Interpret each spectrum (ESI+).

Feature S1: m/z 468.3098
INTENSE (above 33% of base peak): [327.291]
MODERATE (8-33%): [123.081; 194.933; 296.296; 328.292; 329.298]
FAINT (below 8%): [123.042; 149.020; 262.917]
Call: Ion formula C22H47NO7P+; adduct and structure open. This scan alone may not settle the call. tR 402 s.

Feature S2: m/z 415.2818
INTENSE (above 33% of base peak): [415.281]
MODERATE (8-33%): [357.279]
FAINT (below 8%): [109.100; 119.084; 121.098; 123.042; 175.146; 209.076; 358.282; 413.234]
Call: Ion formula C24H40NaO4+; adduct and structure open. Likely class: Steroids and steroid derivatives. Estimated probability 1.00. tR 359 s.
Fragment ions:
  109.100 C8H13+
  119.084 C9H11+
  123.042 C5H8NaO2+
  175.146 C13H19+
  209.076 C9H14NaO4+
  415.281 precursor

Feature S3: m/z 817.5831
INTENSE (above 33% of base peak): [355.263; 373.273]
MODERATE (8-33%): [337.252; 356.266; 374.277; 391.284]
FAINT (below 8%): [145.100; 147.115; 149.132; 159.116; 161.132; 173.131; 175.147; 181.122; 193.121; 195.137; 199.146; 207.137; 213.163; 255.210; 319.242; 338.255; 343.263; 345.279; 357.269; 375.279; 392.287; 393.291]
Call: Ion formula C48H81O10+; adduct and structure open. This scan alone may not settle the call. tR 297 s.

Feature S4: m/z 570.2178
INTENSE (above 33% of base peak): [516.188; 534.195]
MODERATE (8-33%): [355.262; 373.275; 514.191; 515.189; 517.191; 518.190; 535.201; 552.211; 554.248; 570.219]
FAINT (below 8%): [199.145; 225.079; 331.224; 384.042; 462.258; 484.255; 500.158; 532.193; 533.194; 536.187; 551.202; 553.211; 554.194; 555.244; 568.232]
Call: Precursor loses 2 H2O to 534.195. Candidate ion formulas, none certain: C21H43NNaO11P2+ 0.10. tR 265 s.

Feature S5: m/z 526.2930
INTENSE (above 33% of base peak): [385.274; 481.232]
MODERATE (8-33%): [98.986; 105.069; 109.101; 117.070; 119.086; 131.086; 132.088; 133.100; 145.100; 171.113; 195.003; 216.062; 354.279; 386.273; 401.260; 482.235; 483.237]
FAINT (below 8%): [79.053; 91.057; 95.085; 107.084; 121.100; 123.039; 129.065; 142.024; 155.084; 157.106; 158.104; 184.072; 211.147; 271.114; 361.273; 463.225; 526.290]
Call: Ion formula probably C27H45NO7P+. tR 374 s.

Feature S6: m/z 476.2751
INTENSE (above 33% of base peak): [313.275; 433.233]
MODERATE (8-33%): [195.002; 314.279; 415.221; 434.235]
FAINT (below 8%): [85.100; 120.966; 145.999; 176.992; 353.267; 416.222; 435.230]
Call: Ion formula probably C21H44NNaO7P+. This scan alone may not settle the call. tR 384 s.

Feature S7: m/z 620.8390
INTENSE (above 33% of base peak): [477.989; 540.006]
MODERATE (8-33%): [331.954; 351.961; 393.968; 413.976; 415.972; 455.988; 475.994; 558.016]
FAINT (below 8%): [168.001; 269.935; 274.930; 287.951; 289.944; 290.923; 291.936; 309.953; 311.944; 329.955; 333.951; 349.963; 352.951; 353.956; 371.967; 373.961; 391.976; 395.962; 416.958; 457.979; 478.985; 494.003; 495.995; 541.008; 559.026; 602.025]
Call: Reads as inorganic or metal-containing ion. Estimated probability 0.80. tR 209 s.

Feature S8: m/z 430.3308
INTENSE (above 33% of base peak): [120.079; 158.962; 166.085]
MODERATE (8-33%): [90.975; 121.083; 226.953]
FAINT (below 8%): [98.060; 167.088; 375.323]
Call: A weak lead: FA 18:1 amide of phenylalanine, C27H43NO3, [M+H]+. Estimated probability 0.50. tR 506 s.
Fragment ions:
  98.060 C5H8NO+
  120.079 C8H10N+
  166.085 C9H12NO2+
  375.323 C25H43O2+ loss of C2HNO

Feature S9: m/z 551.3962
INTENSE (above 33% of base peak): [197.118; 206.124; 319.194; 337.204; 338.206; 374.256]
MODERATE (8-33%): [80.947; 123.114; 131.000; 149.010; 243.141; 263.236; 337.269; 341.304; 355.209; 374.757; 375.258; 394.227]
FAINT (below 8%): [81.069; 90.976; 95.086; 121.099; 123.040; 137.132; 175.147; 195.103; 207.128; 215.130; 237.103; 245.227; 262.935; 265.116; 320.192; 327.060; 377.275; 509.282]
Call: Small ions: 137.132 C10H17+, 81.069 C6H9+. tR 457 s.

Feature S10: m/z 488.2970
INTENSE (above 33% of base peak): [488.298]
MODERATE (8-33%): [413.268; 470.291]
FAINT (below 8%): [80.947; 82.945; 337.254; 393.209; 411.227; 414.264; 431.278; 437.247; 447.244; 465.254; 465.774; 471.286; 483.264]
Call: Ion formula probably C26H43NNaO6+. tR 286 s.

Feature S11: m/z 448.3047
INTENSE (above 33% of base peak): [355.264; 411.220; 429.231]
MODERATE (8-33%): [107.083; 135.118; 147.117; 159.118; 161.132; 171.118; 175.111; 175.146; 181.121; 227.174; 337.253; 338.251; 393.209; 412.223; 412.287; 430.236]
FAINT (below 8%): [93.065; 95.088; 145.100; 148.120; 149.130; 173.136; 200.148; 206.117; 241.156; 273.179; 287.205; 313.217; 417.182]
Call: Ion formula C26H42NO5+; adduct and structure open. tR 287 s.

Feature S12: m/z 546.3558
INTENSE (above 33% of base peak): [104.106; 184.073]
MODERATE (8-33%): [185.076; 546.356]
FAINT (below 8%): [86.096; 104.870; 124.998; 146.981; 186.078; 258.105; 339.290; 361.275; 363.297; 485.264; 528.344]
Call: Probably LPC 20:3, C28H52NO7P, as [M+H]+. Estimated probability 0.72. tR 389 s.
Fragment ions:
  86.096 C5H12N+
  104.106 C5H14NO+
  184.073 C5H15NO4P+
  546.356 precursor

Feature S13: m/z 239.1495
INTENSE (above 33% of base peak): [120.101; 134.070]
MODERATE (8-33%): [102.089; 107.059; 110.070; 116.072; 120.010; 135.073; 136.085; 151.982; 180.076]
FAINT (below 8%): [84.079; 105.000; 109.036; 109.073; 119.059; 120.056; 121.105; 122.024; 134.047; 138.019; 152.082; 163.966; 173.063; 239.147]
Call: Precursor loses C3H9N to 180.076. Small ions: 136.085 C7H10N3+, 134.070 C7H8N3+, 120.101 C5H14NO2+, 110.070 C5H8N3+, 107.059 C6H7N2+. Candidate ion formulas, none certain: C11H19N4O2+ 0.25. tR 13 s.

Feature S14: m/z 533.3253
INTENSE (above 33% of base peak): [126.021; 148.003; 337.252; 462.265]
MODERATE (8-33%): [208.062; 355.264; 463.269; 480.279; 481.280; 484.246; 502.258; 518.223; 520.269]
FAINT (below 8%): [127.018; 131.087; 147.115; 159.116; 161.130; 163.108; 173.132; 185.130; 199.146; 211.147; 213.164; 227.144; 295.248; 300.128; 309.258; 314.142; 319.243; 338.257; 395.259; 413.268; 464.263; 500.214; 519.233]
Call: Likely taurohyocholic acid, CC(CCC(=O)NCCS(=O)(=O)O)C1CCC2C3C(O)C(O)C4CC(O)CCC4(C)C3CCC12C or a close isomer (C26H45NO7S, [M+NH4]+). Likely class: Steroids and steroid derivatives. Estimated probability 0.79. tR 242 s.
Fragment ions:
  126.021 C2H8NO3S+
  159.116 C12H15+
  173.132 C13H17+
  211.147 C16H19+
  319.243 C21H35S+
  355.264 C21H39O2S+
  395.259 C23H39O3S+
  413.268 C23H41O4S+
  462.265 C26H40NO4S+ loss of H9NO3
  464.263 C22H42NO7S+ loss of C4H7N
Possible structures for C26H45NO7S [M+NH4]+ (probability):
  0.18 taurohyocholic acid, CC(CCC(=O)NCCS(=O)(=O)O)C1CCC2C3C(O)C(O)C4CC(O)CCC4(C)C3CCC12C
  0.06 CC(CCC(=O)NCCS(=O)(=O)O)C1CCC2C3(O)CCC4CC(O)CCC4(C)C3CC(O)C12C
  0.76 something else

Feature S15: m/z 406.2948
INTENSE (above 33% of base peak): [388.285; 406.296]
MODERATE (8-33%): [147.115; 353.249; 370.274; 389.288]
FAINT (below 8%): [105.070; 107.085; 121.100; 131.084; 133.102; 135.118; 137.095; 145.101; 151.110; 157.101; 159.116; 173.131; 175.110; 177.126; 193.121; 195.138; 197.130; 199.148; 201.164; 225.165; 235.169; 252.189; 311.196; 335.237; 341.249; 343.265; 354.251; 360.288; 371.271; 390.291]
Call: Small ions: 173.131 C13H17+, 159.116 C12H15+, 147.115 C11H15+, 145.101 C11H13+, 107.085 C8H11+, 105.070 C8H9+. tR 248 s.

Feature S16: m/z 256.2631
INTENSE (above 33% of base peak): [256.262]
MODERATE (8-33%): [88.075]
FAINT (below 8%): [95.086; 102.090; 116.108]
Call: Tentatively Palmitamide, CCCCCCCCCCCCCCCC(N)=O or a related isomer (C16H33NO, [M+H]+). Likely class: Fatty Acyls. Estimated probability 0.62. tR 467 s.
Fragment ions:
  88.075 C4H10NO+
  95.086 C7H11+
  102.090 C5H12NO+
  256.262 precursor
Possible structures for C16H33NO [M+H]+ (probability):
  0.44 Palmitamide, CCCCCCCCCCCCCCCC(N)=O
  0.56 something else

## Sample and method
Organism: Mus musculus
Acquired on: maXis
Preparation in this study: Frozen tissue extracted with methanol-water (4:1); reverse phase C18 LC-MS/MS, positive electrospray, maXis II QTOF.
Run details: method: C18 reverse phase, ESI positive, maXis II; extract: methanol-water (4:1); sex: female; material: small intestine; treatment: gavage of labeled Tyr-CA; medium: protein restricted; latitude and longitude as deposited: 32.88 N, 117.23 W
Dataset: Isotopically Labeled Bile Acid Gavage Experiment
Keywords: bile acids, stable isotope labeling
